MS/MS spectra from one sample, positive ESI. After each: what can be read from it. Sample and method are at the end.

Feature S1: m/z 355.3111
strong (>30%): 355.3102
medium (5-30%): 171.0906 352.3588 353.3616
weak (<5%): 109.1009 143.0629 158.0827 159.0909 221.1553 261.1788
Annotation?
Best ion formula, uncertain: C24H39N2+. A better scan would help confirm this. tR 8.6 min.

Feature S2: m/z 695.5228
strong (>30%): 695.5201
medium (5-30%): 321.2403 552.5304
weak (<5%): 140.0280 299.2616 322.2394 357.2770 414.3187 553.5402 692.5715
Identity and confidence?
Best ion formula, uncertain: C42H72NaO6+. This ion alone may not settle the call. tR 8.6 min.

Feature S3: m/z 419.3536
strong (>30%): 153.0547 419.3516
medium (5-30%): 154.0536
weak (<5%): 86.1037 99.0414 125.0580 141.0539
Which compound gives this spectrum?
Best ion formula, uncertain: C27H47O3+. A better scan would help confirm this. tR 8.6 min.
Annotated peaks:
- 419.3516 = precursor
- 153.0547 = C8H9O3+
- 125.0580 = C7H9O2+

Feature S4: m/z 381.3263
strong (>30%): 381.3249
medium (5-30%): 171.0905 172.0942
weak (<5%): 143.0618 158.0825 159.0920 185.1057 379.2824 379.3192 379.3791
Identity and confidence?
Best ion formula, uncertain: C26H41N2+. tR 8.6 min.
Structure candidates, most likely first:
- 3-(nonadeca-1,10-dien-2-ylamino)benzonitrile, C=C(CCCCCCCC=CCCCCCCCC)Nc1cccc(C#N)c1 as [M+H]+: 0.10
- 2-[(Z)-octadec-9-enyl]quinoxaline, CCCCCCCCC=CCCCCCCCCc1cnc2ccccc2n1 as [M+H]+: 0.07
- 1-(2-hexyldecyl)-4-pyridin-4-ylpyridin-1-ium, CCCCCCCCC(CCCCCC)C[n+]1ccc(-c2ccncc2)cc1 as [M]+: 0.03
- other: 0.80
Annotated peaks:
- 381.3249 = precursor
- 185.1057 = C12H13N2+
- 171.0905 = C11H11N2+
- 159.0920 = C10H11N2+
- 158.0825 = C10H10N2+•

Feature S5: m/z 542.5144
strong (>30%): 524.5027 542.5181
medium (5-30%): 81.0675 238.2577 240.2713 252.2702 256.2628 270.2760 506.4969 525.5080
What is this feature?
C33H68NO4+; most likely C33H67NO4 as [M+H]+. No structure assigned. Class: Sphingolipids. tR 8.7 min.
Annotated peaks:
- 542.5181 = precursor
- 524.5027 = C33H66NO3+
- 270.2760 = C17H36NO+
- 256.2628 = C16H34NO+

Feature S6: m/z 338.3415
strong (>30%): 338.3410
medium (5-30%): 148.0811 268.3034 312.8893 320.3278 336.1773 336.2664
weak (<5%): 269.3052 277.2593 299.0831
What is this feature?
Best ion formula, uncertain: C22H44NO+. A better scan would help confirm this. tR 8.8 min.

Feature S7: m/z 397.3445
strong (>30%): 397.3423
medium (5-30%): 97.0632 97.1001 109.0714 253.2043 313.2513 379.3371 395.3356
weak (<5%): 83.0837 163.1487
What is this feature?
Best ion formula, uncertain: C28H45O+. A better scan would help confirm this. tR 8.8 min.

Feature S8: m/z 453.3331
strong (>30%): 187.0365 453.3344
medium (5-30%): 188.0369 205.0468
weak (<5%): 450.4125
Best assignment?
Best ion formula, uncertain: C28H46NaO3+. tR 8.8 min.
Structure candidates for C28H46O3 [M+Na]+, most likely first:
- Cc1c(O)cc2c(c1C=O)OC(C)(CCCC(C)CCCC(C)CCCC(C)C)CC2: 0.11
- Cc1cc(O)c(C=O)c2c1OC(C)(CCCC(C)CCCC(C)CCCC(C)C)CC2: 0.10
- CC(=O)c1c(O)ccc2c1OC(C)(CCCC(C)CCCC(C)CCCC(C)C)CC2: 0.06
- CC(=O)c1cc2c(cc1O)OC(C)(CCCC(C)CCCC(C)CCCC(C)C)CC2: 0.04
- other: 0.69
Annotated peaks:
- 453.3344 = precursor
- 187.0365 = C9H8NaO3+

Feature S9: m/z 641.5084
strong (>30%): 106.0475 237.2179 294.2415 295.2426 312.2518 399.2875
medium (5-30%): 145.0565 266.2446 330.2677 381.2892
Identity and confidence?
Best ion formula, uncertain: C36H69N2O7+. A better scan would help confirm this. tR 8.9 min.

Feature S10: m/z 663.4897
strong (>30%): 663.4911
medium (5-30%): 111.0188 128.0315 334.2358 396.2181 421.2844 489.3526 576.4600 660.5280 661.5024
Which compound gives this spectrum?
Best ion formula, uncertain: C36H68N2NaO7+. A better scan would help confirm this. tR 8.9 min.

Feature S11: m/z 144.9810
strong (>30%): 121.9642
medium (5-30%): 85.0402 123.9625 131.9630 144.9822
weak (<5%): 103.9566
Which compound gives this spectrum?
Likely inorganic or metal-containing ion. tR 8.9 min.

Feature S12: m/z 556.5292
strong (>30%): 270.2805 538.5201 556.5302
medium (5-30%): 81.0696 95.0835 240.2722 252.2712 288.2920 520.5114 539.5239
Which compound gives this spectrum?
Composition C34H70NO4+; not identified further. A better scan would help confirm this. tR 8.9 min.

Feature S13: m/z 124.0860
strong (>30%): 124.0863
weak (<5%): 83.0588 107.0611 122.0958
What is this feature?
Composition C6H10N3+; not identified further. A better scan would help confirm this. tR 8.9 min.

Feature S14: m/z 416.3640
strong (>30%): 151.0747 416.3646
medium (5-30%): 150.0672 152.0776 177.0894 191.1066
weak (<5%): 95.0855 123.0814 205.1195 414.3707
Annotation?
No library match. Tentative formulas, best first: C24H51NO2P+ (51% of fragment height). Low-mass fragments fit 95.0855 C7H11+. tR 9.1 min.

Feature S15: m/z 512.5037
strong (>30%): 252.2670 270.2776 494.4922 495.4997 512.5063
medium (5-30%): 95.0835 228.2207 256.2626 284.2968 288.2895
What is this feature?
C32H66NO3+; most likely C32H65NO3 as [M+H]+. No structure assigned. Class: Sphingolipids. tR 9.2 min.
Annotated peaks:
- 512.5063 = precursor
- 494.4922 = C32H64NO2+
- 288.2895 = C17H38NO2+
- 270.2776 = C17H36NO+
- 256.2626 = C16H34NO+
- 252.2670 = C17H34N+

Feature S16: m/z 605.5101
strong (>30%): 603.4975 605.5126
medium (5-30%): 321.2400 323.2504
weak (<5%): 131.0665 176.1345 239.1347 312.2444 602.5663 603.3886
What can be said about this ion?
Composition C36H70NaO5+; not identified further. This ion alone may not settle the call. tR 9.2 min.

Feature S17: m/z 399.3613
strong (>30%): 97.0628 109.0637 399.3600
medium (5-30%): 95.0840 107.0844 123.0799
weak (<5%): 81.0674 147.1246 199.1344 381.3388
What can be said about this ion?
C28H47O+; most likely C28H46O as [M+H]+. No structure assigned. tR 9.2 min.
Structure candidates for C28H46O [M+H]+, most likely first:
- CCC(C)CCCC(C)C1CCC2C3CCC4=CC(=O)CCC4(C)C3CCC12C: 0.21
- campest-4-en-3-one, CC(C)C(C)CCC(C)C1CCC2C3CCC4=CC(=O)CCC4(C)C3CCC12C: 0.10
- CC(C)CCCC(C)C1CCC2C3C(C)CC4=CC(=O)CCC4(C)C3CCC12C: 0.06
- CCC(CCCC1CCC2C3CCC4=CC(=O)CCC4(C)C3CCC12C)C(C)C: 0.04
- CCC(CCCC(C)C)C1CCC2C3CCC4=CC(=O)CCC4(C)C3CCC12C: 0.04
- other: 0.55
Annotated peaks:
- 399.3600 = precursor
- 123.0799 = C8H11O+
- 109.0637 = C7H9O+
- 107.0844 = C8H11+
- 95.0840 = C7H11+

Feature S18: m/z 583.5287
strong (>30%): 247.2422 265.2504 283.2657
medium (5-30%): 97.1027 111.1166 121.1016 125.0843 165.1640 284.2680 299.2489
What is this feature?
Composition C36H71O5+; not identified further. tR 9.2 min.

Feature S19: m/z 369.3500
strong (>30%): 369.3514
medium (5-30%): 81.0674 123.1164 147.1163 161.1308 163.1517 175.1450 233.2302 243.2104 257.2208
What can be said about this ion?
Composition C27H45+; not identified further. Possibly formed in the source. tR 9.3 min.

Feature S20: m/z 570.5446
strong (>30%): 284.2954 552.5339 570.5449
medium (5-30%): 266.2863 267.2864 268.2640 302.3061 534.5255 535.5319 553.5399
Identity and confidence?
Tentatively the lipid Cer 35:0;O3 (C35H71NO4, [M+H]+). tR 9.3 min.
Annotated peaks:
- 570.5449 = precursor
- 552.5339 = C35H70NO3+
- 534.5255 = C35H68NO2+
- 302.3061 = C18H40NO2+
- 284.2954 = C18H38NO+
- 268.2640 = C17H34NO+

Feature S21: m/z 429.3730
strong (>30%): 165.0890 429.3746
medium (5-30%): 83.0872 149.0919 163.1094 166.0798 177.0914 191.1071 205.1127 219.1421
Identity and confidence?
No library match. No confident formula. tR 9.3 min.

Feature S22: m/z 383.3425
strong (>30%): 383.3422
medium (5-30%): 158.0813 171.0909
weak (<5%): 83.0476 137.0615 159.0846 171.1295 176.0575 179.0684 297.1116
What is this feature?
Best ion formula, uncertain: C26H43N2+. tR 9.3 min.

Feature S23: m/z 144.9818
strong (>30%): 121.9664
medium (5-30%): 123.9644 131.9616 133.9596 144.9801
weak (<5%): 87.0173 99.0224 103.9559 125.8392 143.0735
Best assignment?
Likely inorganic or metal-containing ion. tR 9.4 min.

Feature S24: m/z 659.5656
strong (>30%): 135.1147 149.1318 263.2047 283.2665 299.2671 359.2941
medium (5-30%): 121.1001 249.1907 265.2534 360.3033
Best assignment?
Best ion formula, uncertain: C42H75O5+. A better scan would help confirm this. Much of the strong signal is not assigned to this ion. tR 9.4 min.

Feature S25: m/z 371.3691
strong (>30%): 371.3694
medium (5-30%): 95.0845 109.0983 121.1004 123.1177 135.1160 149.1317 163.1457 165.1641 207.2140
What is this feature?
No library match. No confident formula. Low-mass fragments fit 165.1641 C12H21+, 149.1317 C11H17+, 135.1160 C10H15+, 121.1004 C9H13+, 95.0845 C7H11+. tR 9.5 min.

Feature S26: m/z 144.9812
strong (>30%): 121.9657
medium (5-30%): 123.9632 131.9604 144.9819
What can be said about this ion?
Likely inorganic or metal-containing ion. tR 10.0 min.

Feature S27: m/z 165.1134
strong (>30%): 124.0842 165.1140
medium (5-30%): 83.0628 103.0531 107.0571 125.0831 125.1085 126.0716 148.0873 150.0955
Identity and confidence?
Composition C8H13N4+; not identified further. A better scan would help confirm this. tR 10.0 min.

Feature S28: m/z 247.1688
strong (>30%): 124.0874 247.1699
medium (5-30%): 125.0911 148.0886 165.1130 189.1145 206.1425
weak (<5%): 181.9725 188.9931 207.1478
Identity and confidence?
Best ion formula, uncertain: C16H23O2+. A better scan would help confirm this. tR 10.0 min.

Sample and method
Species: Homo sapiens
Instrument: maXis
Material: feces
Method: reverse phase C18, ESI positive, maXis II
Extract: methanol-water (1:1)
Clinical group: healthy
Title: twin study
